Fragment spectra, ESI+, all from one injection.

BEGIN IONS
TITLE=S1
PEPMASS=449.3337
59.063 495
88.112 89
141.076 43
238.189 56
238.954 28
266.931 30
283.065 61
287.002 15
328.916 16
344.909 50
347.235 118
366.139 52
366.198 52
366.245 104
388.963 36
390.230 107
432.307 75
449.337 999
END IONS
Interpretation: Losses from the precursor: NH3 to 432.307. Low-mass fragments fit 141.076 C5H9N4O+, 88.112 C5H14N+. Eluted at 1.7 min.

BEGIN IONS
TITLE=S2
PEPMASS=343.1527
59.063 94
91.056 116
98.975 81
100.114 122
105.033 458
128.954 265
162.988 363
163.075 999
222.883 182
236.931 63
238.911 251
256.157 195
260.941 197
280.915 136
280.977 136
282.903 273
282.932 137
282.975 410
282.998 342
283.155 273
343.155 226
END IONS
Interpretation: [M+H]+ of C20H22O5; best candidate, uncertain: Di(propylene glycol) dibenzoate, CC(COCC(C)OC(=O)c1ccccc1)OC(=O)c1ccccc1. Eluted at 2.6 min.

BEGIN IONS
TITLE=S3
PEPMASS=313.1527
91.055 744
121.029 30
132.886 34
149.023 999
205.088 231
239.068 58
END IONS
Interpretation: Candidate ion formulas, none certain: C18H21N2O3+, score 0.61. If right, neutral C18H20N2O3, [M+H]+. Under C18H21N2O3+: fragments: 149.023 C8H5O3+, 91.055 C7H7+. Eluted at 3.7 min.

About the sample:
Sample: run type: standard; material: lipid standards; method: reversed-phase LC-MS, positive mode, QTOF
Study: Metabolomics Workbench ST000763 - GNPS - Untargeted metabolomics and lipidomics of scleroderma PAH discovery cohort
